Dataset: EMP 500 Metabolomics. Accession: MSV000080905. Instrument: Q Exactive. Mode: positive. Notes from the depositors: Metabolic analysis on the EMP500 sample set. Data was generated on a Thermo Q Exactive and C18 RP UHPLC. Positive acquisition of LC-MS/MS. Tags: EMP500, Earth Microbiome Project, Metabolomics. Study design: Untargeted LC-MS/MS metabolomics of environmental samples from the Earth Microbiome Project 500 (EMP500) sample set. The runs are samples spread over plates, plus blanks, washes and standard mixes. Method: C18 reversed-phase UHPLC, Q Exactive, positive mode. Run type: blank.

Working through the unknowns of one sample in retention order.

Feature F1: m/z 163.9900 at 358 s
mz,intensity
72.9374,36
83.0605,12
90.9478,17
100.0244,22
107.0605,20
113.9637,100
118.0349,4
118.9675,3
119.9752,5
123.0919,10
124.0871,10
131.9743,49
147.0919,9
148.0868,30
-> Reads as inorganic or metal-containing ion. (p = 0.80)

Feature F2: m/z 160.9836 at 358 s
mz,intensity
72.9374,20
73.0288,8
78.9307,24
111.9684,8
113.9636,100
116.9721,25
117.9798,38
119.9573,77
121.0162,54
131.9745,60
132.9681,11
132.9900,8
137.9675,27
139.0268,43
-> Reads as inorganic or metal-containing ion. (p = 0.80)

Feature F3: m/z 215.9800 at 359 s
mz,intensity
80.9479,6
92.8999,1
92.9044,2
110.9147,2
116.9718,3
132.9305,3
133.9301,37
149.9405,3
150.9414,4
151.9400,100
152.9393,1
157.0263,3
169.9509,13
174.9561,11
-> Reads as inorganic or metal-containing ion. (p = 0.80)

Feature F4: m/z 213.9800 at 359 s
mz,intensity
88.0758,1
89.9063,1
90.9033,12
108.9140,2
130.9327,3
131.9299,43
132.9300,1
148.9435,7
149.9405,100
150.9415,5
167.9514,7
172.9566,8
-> Reads as inorganic or metal-containing ion. (p = 0.80)

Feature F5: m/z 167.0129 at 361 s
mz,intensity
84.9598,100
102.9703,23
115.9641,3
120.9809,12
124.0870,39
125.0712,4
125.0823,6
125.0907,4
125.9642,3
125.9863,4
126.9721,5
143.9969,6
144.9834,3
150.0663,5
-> Reads as inorganic or metal-containing ion. (p = 0.80)

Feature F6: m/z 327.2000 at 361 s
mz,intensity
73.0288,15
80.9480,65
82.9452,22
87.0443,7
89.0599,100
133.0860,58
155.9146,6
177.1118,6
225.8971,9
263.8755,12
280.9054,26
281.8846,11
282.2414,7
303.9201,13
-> C14H30O8, seen as [M+H]+; assigned to heptaethylene glycol, OCCOCCOCCOCCOCCOCCOCCO. Class: Organooxygen compounds. This scan alone may not settle the call. (p = 0.92).
Structure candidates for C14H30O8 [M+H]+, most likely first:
heptaethylene glycol, OCCOCCOCCOCCOCCOCCOCCO (0.92)
none of these (0.08)
Annotated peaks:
73.0288 C3H5O2+
87.0443 C4H7O2+
89.0599 C4H9O2+
133.0860 C6H13O3+
177.1118 C8H17O4+

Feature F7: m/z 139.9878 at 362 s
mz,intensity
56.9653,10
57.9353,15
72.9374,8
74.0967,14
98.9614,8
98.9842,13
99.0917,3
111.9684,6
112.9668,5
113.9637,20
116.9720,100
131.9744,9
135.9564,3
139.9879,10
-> Reads as inorganic or metal-containing ion. (p = 0.80)

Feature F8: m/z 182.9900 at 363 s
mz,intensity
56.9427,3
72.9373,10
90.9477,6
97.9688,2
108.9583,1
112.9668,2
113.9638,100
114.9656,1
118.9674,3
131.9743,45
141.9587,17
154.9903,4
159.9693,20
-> Reads as inorganic or metal-containing ion. (p = 0.80)

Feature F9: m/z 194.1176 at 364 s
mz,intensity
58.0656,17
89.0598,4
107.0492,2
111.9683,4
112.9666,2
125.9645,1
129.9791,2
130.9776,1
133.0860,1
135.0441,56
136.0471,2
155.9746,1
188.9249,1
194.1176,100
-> Tentatively (4-carboxyphenyl)methyl-trimethylazanium, C[N+](C)(C)Cc1ccc(C(=O)O)cc1 (C11H16NO2, [M]+). (p = 0.58).
Structure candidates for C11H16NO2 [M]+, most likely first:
(4-carboxyphenyl)methyl-trimethylazanium, C[N+](C)(C)Cc1ccc(C(=O)O)cc1 (0.58)
(3-carboxyphenyl)methyl-trimethylazanium, C[N+](C)(C)Cc1cccc(C(=O)O)c1 (0.06)
none of these (0.36)
Annotated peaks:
58.0656 C3H8N+
107.0492 C7H7O+ (C4H9NO lost)
135.0441 C8H7O2+ (C3H9N lost)
194.1176 C11H16NO2+ precursor

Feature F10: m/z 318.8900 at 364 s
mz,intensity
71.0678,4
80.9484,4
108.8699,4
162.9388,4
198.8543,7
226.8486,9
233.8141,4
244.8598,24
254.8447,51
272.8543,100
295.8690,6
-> Reads as inorganic or metal-containing ion. (p = 0.80)

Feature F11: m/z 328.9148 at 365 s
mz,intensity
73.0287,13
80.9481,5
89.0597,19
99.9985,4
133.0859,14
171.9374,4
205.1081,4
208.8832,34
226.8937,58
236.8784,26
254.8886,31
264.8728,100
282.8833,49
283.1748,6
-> Reads as inorganic or metal-containing ion. (p = 0.80)

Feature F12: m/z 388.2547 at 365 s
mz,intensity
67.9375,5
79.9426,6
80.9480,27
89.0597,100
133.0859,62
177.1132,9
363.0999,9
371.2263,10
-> Tentatively Octaethylene glycol, OCCOCCOCCOCCOCCOCCOCCOCCO (C16H34O9, [M+NH4]+). Class: Organooxygen compounds. (p = 0.51).
Structure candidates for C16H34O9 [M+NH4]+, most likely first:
Octaethylene glycol, OCCOCCOCCOCCOCCOCCOCCOCCO (0.51)
none of these (0.49)
Annotated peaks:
89.0597 C4H9O2+
133.0859 C6H13O3+
177.1132 C8H17O4+
371.2263 C16H35O9+ (NH3 lost)

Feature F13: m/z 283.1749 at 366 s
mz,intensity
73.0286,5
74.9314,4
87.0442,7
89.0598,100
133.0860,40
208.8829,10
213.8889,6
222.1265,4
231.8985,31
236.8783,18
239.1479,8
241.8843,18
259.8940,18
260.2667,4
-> Ion C12H27O7+, likely [M+H]+ of C12H26O7; structure open. This scan alone may not settle the call. (p = 0.73).
Structure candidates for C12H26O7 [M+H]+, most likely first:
Hexaethylene glycol, OCCOCCOCCOCCOCCOCCO (0.33)
none of these (0.67)
Annotated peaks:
73.0286 C3H5O2+
87.0442 C4H7O2+
89.0598 C4H9O2+
133.0860 C6H13O3+
239.1479 C10H23O6+ (C2H4O lost)

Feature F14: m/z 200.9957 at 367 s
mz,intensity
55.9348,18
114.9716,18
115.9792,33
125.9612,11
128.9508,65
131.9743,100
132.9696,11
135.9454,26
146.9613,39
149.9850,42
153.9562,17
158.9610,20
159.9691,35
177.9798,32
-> Reads as inorganic or metal-containing ion. (p = 0.80)

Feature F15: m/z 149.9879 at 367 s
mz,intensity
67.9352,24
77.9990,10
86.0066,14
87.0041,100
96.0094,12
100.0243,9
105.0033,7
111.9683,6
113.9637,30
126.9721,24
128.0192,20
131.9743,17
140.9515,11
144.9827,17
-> Reads as inorganic or metal-containing ion. This scan alone may not settle the call. (p = 0.78)
